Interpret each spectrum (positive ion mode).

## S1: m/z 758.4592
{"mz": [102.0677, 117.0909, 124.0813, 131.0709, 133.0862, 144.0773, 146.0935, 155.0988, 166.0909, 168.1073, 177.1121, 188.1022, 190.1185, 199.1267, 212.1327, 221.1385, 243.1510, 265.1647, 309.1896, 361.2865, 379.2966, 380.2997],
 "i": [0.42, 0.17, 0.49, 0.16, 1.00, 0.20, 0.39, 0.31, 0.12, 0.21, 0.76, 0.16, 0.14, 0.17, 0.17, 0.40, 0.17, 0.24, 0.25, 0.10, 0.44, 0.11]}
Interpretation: Small ions: 133.0862 C6H13O3+, 131.0709 C6H11O3+. No formula scored well. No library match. tR 4.9 min.

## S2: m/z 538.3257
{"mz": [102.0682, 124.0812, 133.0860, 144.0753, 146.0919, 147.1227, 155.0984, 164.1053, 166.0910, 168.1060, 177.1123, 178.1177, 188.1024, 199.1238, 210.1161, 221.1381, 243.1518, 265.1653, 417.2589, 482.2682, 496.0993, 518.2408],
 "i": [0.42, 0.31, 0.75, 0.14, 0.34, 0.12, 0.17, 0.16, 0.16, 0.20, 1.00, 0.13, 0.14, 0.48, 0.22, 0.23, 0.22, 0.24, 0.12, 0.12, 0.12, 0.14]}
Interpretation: Small ions: 146.0919 C5H12N3O2+, 133.0860 C6H13O3+. No formula scored well. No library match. tR 4.9 min.

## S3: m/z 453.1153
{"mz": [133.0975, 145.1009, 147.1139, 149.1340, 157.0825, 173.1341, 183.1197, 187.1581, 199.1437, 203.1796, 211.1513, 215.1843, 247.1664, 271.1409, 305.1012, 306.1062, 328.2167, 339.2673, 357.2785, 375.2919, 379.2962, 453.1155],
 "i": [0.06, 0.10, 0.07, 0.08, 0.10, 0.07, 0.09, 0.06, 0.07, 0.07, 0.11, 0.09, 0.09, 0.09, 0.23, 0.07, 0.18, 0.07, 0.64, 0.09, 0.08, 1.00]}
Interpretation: Small ions: 145.1009 C11H13+. No formula scored well. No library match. tR 4.9 min.

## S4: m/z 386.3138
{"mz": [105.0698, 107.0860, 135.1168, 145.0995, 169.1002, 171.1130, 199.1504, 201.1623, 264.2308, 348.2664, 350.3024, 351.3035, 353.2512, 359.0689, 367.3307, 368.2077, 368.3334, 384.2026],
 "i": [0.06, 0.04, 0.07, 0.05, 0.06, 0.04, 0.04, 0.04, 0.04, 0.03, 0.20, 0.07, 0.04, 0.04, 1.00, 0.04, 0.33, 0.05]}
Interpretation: Small ions: 135.1168 C10H15+, 105.0698 C8H9+. No formula scored well. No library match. tR 5.1 min.

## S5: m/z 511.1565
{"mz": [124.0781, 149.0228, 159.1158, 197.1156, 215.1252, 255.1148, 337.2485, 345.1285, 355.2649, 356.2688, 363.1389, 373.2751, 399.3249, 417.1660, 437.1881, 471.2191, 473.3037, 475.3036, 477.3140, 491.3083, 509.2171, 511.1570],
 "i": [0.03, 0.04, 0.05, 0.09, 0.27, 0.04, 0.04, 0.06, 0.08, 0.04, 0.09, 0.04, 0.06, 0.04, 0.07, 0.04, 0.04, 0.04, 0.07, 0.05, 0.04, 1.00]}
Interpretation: Small ions: 159.1158 C12H15+. No formula scored well. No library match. tR 5.2 min.

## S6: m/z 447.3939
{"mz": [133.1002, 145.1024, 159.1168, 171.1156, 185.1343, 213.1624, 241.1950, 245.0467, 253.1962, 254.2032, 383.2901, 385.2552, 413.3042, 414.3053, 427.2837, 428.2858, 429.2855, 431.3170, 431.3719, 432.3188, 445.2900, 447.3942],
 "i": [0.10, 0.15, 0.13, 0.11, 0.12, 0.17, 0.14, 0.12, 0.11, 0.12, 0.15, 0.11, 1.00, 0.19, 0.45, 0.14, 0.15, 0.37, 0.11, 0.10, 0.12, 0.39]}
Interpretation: Small ions: 159.1168 C12H15+, 133.1002 C10H13+. No formula scored well. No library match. tR 5.2 min.

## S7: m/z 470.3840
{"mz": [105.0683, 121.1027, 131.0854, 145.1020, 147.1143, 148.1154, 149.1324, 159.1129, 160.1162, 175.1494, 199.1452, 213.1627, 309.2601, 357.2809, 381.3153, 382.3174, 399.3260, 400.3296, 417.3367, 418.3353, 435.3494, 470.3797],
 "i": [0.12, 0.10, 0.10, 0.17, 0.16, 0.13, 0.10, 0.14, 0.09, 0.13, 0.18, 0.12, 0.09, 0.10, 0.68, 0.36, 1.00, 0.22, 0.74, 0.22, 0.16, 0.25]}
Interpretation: Best ion formula, uncertain: C27H52NO5+. Another ion of the same compound would help confirm this. Confidence 0.73. tR 5.3 min.
Peak formulas, by exact mass: 131.0854: C10H11+; 145.1020: C11H13+; 149.1324: C11H17+; 213.1627: C16H21+; 381.3153: C27H41O+ (H11NO4 lost); 399.3260: C27H43O2+ (H9NO3 lost); 417.3367: C27H45O3+ (2 H2O + NH3 lost); 470.3797: precursor

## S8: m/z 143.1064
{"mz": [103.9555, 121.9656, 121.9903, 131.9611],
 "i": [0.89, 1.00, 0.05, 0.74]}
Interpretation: Ion C8H15O2+, likely [M+H]+ of C8H14O2; structure open. Much of the strong signal is not assigned to this ion. tR 5.3 min.

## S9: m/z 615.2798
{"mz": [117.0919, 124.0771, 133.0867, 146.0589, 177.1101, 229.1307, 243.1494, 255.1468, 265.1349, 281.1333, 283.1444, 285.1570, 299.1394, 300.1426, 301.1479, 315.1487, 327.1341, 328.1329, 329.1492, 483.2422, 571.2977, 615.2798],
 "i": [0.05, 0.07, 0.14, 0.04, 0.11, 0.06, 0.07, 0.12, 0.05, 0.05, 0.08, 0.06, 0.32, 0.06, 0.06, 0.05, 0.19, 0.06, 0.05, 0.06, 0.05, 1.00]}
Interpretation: Small ions: 133.0867 C6H13O3+, 117.0919 C6H13O2+. No formula scored well. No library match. tR 5.3 min.

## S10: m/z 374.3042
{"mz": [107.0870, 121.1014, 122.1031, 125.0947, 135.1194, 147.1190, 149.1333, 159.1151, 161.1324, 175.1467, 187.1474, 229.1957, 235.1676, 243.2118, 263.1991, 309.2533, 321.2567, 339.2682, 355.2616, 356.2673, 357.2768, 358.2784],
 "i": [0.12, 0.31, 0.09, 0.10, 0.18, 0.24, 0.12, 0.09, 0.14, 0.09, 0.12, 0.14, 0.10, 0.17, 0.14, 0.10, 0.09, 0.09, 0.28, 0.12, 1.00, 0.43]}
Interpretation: Best ion formula, uncertain: C24H40NO2+. Confidence 0.80. tR 5.4 min.
Peak formulas, by exact mass: 121.1014: C9H13+; 149.1333: C11H17+; 161.1324: C12H17+; 187.1474: C14H19+; 229.1957: C17H25+; 235.1676: C15H23O2+; 243.2118: C18H27+; 263.1991: C17H27O2+; 321.2567: C24H33+ (2 H2O + NH3 lost); 339.2682: C24H35O+ (H2O + NH3 lost); 357.2768: C24H37O2+ (NH3 lost)

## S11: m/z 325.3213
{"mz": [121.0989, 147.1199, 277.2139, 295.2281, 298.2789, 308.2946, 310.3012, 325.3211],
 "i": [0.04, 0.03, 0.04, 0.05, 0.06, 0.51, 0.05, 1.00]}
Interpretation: Ion C20H41N2O+, likely [M+H]+ of C20H40N2O; structure open. Confidence 0.77. tR 5.9 min.
Peak formulas, by exact mass: 308.2946: C20H38NO+ (NH3 lost); 325.3211: precursor

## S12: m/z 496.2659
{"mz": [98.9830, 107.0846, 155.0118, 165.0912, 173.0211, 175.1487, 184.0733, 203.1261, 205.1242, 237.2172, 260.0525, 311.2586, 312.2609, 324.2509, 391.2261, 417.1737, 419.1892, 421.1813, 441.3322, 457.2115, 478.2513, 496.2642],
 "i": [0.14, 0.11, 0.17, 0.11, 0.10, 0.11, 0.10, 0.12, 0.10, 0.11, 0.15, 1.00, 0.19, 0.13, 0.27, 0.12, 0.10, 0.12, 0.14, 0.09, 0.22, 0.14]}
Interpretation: Probably LPS 16:1, C22H42NO9P, as [M+H]+. Confidence 0.76. tR 5.9 min.
Peak formulas, by exact mass: 107.0846: C8H11+; 165.0912: C10H13O2+; 173.0211: C3H10O6P+; 175.1487: C13H19+; 184.0733: C5H15NO4P+; 260.0525: C6H15NO8P+; 311.2586: C19H35O3+; 391.2261: C19H36O6P+; 496.2642: precursor

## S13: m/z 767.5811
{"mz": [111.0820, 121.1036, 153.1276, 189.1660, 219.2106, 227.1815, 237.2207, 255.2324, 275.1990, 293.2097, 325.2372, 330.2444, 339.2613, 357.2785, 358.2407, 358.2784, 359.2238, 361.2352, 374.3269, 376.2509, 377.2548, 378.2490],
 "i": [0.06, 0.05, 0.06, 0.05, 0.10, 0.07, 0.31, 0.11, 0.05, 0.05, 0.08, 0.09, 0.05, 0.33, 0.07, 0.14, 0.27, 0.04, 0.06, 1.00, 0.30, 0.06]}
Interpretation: Best ion formula, uncertain: C48H79O7+. This scan alone may not settle the call. tR 6.0 min.

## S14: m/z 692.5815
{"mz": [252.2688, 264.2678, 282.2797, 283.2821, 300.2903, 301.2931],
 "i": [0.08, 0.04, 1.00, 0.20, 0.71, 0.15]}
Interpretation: Candidate ion formulas, none certain: C42H78NO6+ (67% of fragment height). Under C42H78NO6+: fragments: 300.2903 C18H38NO2+, 282.2797 C18H36NO+, 264.2678 C18H34N+, 252.2688 C17H34N+. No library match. tR 6.1 min.

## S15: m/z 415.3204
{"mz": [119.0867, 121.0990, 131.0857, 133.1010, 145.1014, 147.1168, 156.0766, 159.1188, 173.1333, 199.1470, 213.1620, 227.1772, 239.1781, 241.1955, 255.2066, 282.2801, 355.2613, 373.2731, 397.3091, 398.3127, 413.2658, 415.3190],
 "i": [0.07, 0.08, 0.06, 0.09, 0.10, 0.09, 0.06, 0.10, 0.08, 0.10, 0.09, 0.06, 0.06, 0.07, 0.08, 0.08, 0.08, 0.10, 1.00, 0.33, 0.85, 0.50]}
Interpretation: [M+H-2H2O]+ of C27H46O5; probably trihydroxycholestanoic acid, CC(CCCC(C)C1CCC2C3C(O)CC4CC(O)CCC4(C)C3CC(O)C12C)C(=O)O or a near isomer. Likely class: Steroids and steroid derivatives. Confidence 0.77. tR 6.1 min.
Peak formulas, by exact mass: 131.0857: C10H11+; 133.1010: C10H13+; 145.1014: C11H13+; 147.1168: C11H15+; 173.1333: C13H17+; 199.1470: C15H19+; 239.1781: C18H23+; 241.1955: C18H25+; 355.2613: C24H35O2+ (C3H8O lost); 373.2731: C24H37O3+ (C3H6 lost); 397.3091: C27H41O2+ (H2O lost); 415.3190: precursor
Possible structures for C27H46O5 [M+H-2H2O]+ (probability): 19% trihydroxycholestanoic acid, CC(CCCC(C)C1CCC2C3C(O)CC4CC(O)CCC4(C)C3CC(O)C12C)C(=O)O; 6% CC(CCCC(C)C1CC(O)C2C3C(O)CC4CC(O)CCC4(C)C3CCC12C)C(=O)O; 4% CCC1C(O)C2C(CC(O)C3(C)C(C(C)CC(C)C(=O)O)CCC23)C2(C)CCC(O)CC12; 71% not listed

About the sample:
Organism or sample type: Homo sapiens
Mass spectrometer: maXis
Study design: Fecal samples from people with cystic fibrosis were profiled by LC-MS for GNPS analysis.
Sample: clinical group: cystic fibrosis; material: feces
Dataset: CF Fecal study
Accession: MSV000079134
